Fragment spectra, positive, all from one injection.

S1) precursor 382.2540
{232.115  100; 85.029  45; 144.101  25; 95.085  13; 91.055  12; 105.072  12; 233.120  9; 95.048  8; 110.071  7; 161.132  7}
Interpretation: Ion formula probably C21H36NO5+. This scan alone may not settle the call. Retention time: 5.5 min.

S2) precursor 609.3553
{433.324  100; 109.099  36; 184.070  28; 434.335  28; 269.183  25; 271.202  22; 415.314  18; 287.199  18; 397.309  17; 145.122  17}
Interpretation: Neutral losses: C6H8O6 to 433.324. Ion formula probably C33H53O10+. This scan alone may not settle the call. Much of the strong signal is not assigned to this ion. Retention time: 5.5 min.

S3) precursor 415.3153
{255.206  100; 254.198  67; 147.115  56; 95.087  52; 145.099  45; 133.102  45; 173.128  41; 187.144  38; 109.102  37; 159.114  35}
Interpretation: Ion formula probably C27H43O3+. Another ion of the same compound would help confirm this. Much of the strong signal is not assigned to this ion. Retention time: 5.6 min.

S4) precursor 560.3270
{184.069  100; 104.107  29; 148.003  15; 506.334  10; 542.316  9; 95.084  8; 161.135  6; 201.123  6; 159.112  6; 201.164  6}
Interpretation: Ion formula C28H51NO8P+; adduct and structure open. This scan alone may not settle the call. Retention time: 5.6 min.

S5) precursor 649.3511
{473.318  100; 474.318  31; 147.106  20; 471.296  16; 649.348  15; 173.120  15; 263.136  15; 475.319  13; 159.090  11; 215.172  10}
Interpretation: Neutral losses: C6H8O6 to 473.318. Ion formula probably C33H54NaO11+. This scan alone may not settle the call. Retention time: 5.6 min.

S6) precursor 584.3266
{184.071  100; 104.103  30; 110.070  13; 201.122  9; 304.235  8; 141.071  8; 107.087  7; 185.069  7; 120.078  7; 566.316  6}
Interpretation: Ion formula probably C30H51NO8P+. This scan alone may not settle the call. Retention time: 5.7 min.

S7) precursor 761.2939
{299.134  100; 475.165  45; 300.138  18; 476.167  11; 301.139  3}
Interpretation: [M+H]+ of C39H44N4O12; a weak lead is Bilirubin glucuronide, C=CC1=C(C)C(=Cc2[nH]c(Cc3[nH]c(C=C4NC(=O)C(C)=C4C=C)c(C)c3CCC(=O)O)c(CCC(=O)OC3OC(C(=O)O)C(O)C(O)C3O)c2C)NC1=O or something close to it. Retention time: 5.7 min.
Ranked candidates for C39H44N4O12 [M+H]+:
- Bilirubin glucuronide, C=CC1=C(C)C(=Cc2[nH]c(Cc3[nH]c(C=C4NC(=O)C(C)=C4C=C)c(C)c3CCC(=O)O)c(CCC(=O)OC3OC(C(=O)O)C(O)C(O)C3O)c2C)NC1=O (23%)
- mono(glucosyluronic acid)bilirubin, C=CC1=C(C)C(=Cc2[nH]c(Cc3[nH]c(C=C4NC(=O)C(C)=C4C=C)c(C)c3CCC(=O)OC3OC(C(=O)O)C(O)C(O)C3O)c(CCC(=O)O)c2C)NC1=O (21%)
- C=CC1=C(C)C(=Cc2[nH]c(Cc3[nH]c(C=C4NC(=O)C(C)=C4C=C)c(C)c3CCC(=O)O)c(CCC(=O)OC3C(O)C(O)OC(C(=O)O)C3O)c2C)NC1=O (3%)
- C=CC1=C(C)C(=Cc2[nH]c(Cc3[nH]c(C=C4NC(=O)C(C)=C4C=C)c(C)c3CCC(=O)O)c(CCC(=O)OC3C(O)OC(C(=O)O)C(O)C3O)c2C)NC1=O (3%)
- something else (50%)

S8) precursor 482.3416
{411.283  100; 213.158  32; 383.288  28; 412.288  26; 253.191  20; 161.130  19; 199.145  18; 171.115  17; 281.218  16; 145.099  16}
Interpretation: Ion formula probably C27H48NO6+. This scan alone may not settle the call. Much of the strong signal is not assigned to this ion. Retention time: 5.7 min.

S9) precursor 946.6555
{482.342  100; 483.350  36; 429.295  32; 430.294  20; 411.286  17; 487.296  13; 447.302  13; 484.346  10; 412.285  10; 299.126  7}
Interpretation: Likely formula C27H44O6 ([2M+NH4]+, ion C54H92NO12+). Another ion of the same compound would help confirm this. Retention time: 5.7 min.

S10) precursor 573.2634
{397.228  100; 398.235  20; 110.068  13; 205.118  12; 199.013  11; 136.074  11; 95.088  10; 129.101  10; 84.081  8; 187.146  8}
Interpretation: Neutral losses: C6H8O6 to 397.228. Ion formula probably C29H42NaO10+. This scan alone may not settle the call. Much of the strong signal is not assigned to this ion. Retention time: 5.8 min.

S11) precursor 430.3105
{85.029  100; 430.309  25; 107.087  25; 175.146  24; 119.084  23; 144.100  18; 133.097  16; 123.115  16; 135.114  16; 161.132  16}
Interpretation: Ion formula probably C23H44NO6+. This scan alone may not settle the call. Retention time: 5.8 min.

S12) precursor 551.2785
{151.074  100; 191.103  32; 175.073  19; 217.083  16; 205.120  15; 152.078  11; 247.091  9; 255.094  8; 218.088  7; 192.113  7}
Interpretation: Ion formula probably C29H43O10+. This scan alone may not settle the call. Retention time: 5.8 min.

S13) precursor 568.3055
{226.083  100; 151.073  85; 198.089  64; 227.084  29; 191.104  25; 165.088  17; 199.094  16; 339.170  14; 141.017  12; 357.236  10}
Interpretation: Ion formula probably C29H46NO10+. This scan alone may not settle the call. Retention time: 5.8 min.

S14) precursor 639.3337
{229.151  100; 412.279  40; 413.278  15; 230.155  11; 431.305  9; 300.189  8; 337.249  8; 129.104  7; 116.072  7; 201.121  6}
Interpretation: Ion formula probably C29H53NO12P+. The selected precursor is its M+1 isotope peak. Retention time: 5.8 min.

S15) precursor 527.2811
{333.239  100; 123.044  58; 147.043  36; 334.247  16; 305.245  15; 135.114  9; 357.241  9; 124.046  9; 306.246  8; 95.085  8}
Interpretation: Likely formula C27H42O10 ([M+H]+, ion C27H43O10+). Retention time: 5.9 min.
Ranked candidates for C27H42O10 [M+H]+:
- O=C(O)CCCCCCCCCCCCCCc1cc(O)cc(OC2OC(C(=O)O)C(O)C(O)C2O)c1 (in silico) (15%)
- something else (85%)

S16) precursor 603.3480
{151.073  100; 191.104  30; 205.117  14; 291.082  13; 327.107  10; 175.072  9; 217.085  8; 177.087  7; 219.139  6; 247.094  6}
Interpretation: Ion formula probably C34H51O9+. Much of the strong signal is not assigned to this ion. Retention time: 6.0 min.

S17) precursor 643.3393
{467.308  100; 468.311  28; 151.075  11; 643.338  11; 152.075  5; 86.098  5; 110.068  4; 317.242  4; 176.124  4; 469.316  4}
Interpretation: Neutral losses: C6H8O6 to 467.308. Ion formula probably C34H52NaO10+. This scan alone may not settle the call. Retention time: 6.0 min.

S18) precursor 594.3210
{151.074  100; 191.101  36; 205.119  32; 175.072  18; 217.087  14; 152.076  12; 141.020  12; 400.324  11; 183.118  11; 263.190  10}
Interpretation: Likely formula C31H44O10 ([M+NH4]+, ion C31H48NO10+). This scan alone may not settle the call. Retention time: 6.1 min.

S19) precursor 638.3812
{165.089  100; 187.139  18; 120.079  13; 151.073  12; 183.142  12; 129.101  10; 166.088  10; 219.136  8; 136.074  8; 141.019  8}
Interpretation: Ion formula probably C34H56NO10+. This scan alone may not settle the call. Much of the strong signal is not assigned to this ion. Retention time: 6.1 min.

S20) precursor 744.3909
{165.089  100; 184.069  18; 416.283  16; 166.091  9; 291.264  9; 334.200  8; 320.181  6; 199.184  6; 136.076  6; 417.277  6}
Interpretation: Likely formula C37H61NO12S ([M+H]+, ion C37H62NO12S+). This scan alone may not settle the call. Retention time: 6.1 min.
Ranked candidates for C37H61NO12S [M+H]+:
- Cc1c(C)c2c(c(C)c1OC1OC(C(=O)O)C(O)C(O)C1O)CCC(C)(CCCC(C)CCCC(C)CCCC(C)C(=O)NCCS(=O)(=O)O)O2 (in silico) (15%)
- something else (85%)

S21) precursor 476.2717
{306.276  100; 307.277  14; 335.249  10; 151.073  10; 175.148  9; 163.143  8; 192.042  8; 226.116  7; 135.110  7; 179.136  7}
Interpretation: A weak lead: LPE 18:3, C23H42NO7P, [M+H]+. This scan alone may not settle the call. Retention time: 6.1 min.

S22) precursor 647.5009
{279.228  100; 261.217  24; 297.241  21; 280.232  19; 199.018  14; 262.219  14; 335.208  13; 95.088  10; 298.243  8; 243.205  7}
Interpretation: Ion formula probably C36H71O9+. This scan alone may not settle the call. Much of the strong signal is not assigned to this ion. Retention time: 6.2 min.

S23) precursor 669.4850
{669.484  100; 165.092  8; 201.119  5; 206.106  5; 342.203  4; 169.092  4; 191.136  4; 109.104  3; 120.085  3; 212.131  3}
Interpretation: Ion formula probably C36H70NaO9+. Another ion of the same compound would help confirm this. Retention time: 6.2 min.

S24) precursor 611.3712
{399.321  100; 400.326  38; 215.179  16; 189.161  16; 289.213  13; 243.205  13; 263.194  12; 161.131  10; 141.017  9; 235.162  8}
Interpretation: Likely formula C33H54O10 ([M+H]+, ion C33H55O10+). Retention time: 6.2 min.
Ranked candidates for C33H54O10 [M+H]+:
- CC(CCCC(C)C1CCC2C3C(O)CC4CC(OC5OC(C(=O)O)C(O)C(O)C5O)CCC4(C)C3CCC12C)C(=O)O (in silico) (15%)
- CCC1C(O)C2C3CCC(C(C)CCC(=O)O)C3(C)CCC2C2(C)CCC(OC3OC(C(=O)O)C(O)C(O)C3O)CC12C (6%)
- something else (79%)

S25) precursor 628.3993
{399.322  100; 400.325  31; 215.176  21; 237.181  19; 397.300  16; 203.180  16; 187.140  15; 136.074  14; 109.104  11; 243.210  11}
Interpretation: Ion formula probably C33H58NO10+. Another ion of the same compound would help confirm this. Retention time: 6.2 min.

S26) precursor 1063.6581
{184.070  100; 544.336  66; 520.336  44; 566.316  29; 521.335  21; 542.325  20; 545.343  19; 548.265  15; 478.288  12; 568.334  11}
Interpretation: Ion formula probably C52H100N2NaO14P2+. The selected precursor is its M+2 isotope peak. Retention time: 6.4 min.

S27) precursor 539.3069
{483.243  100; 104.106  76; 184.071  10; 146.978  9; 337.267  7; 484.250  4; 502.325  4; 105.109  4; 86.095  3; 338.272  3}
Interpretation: Neutral losses: C4H8 to 483.243. Ion formula probably C24H48N2O9P+. Another ion of the same compound would help confirm this. Retention time: 6.5 min.

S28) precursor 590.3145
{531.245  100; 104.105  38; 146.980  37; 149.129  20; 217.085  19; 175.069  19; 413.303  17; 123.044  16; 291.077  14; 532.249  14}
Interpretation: Neutral losses: C3H9N to 531.245. A weak lead: LPC 22:6, C30H50NO7P, [M+Na]+. This scan alone may not settle the call. Retention time: 6.5 min.

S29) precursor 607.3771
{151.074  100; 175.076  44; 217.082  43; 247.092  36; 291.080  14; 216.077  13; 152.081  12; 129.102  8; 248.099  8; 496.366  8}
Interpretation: Ion formula probably C34H55O9+. Another ion of the same compound would help confirm this. Retention time: 6.5 min.

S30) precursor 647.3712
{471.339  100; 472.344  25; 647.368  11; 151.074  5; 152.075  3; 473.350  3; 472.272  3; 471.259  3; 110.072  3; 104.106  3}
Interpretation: Neutral losses: C6H8O6 to 471.339. Likely formula C34H56O10 ([M+Na]+, ion C34H56NaO10+). Retention time: 6.5 min.

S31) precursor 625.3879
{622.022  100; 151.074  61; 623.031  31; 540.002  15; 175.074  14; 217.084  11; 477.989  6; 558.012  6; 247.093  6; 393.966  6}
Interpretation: Likely formula C34H56O10 ([M+H]+, ion C34H57O10+). Much of the strong signal is not assigned to this ion. Retention time: 6.5 min.

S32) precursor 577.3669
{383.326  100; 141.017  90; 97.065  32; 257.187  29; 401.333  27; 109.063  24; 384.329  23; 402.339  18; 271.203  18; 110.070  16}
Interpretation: Neutral losses: C6H8O6 to 401.333. Ion formula probably C33H53O8+. This scan alone may not settle the call. Much of the strong signal is not assigned to this ion. Retention time: 6.5 min.

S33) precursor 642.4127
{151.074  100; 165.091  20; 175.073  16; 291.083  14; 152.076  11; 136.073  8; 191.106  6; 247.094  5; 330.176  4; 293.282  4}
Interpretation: Ion formula probably C34H60NO10+. This scan alone may not settle the call. Retention time: 6.6 min.

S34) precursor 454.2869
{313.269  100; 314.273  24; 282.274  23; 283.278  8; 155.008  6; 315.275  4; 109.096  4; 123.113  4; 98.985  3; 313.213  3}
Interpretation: Neutral losses: C2H8NO4P to 313.269. Ion formula probably C21H45NO7P+. This scan alone may not settle the call. Retention time: 6.6 min.

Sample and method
Sample origin: Mus musculus
MS platform: maXis
Material: ileum
Health: healthy
Method: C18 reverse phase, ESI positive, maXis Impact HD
Treatment: gavage of Glycocholic acid
Background: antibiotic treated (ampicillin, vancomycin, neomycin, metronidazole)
Extract: methanol-water (7:3)
Dataset: Antibiotic Mice All Tissue
